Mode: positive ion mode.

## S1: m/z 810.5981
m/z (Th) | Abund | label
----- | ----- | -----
115.0764 | 11 | C6H11O2+
135.1145 | 11 | 
146.9858 | 10 | 
157.1238 | 15 | 
169.9641 | 13 | 
184.0748 | 100 | 
185.0738 | 12 | 
186.0750 | 10 | C8H12NO4+
208.0042 | 18 | 
216.9221 | 9 | 
249.1885 | 11 | 
444.1781 | 10 | 
625.5093 | 17 | 
641.5283 | 11 | 
750.5008 | 10 | 
756.5300 | 11 | 
781.4730 | 10 | 
807.5152 | 12 | 
ID: Ion C46H85NO8P+, likely [M+H]+ of C46H84NO8P; structure open. Likely class: Glycerophospholipids. Estimated probability 0.75. Eluted at 11.0 min.

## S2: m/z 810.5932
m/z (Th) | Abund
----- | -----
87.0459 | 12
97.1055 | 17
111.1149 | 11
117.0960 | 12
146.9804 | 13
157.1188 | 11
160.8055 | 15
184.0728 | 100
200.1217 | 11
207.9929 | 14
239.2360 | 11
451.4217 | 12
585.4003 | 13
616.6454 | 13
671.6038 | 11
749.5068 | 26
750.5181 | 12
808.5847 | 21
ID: Ion formula probably C44H86NNaO8P+. Another ion of the same compound would help confirm this. Eluted at 11.6 min.

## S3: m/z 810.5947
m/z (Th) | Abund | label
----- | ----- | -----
118.9750 | 10 | 
123.1171 | 11 | C9H15+
135.0038 | 8 | 
146.9810 | 11 | 
184.0736 | 100 | C5H15NO4P+
250.9175 | 9 | 
261.1674 | 11 | 
319.2078 | 10 | C23H27O+
320.2098 | 12 | 
503.4596 | 11 | C30H64O3P+
627.5285 | 10 | 
637.4721 | 12 | 
696.5960 | 10 | 
749.5260 | 23 | 
751.5797 | 9 | 
752.5430 | 10 | 
808.5104 | 10 | 
810.6013 | 22 | C46H85NO8P+ precursor
ID: Ion formula probably C46H85NO8P+. This spectrum alone may not be enough to confirm it. Estimated probability 0.51. Eluted at 12.3 min.

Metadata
Species named by the depositors: Homo sapiens
Acquired on: maXis
Preparation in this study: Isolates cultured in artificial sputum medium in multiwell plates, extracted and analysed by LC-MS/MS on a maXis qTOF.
Medium: artificial sputum medium
Material: culture
Data set: CF Strains ASM Media
Keywords: Cystic Fibrosis, isolates, pathogen
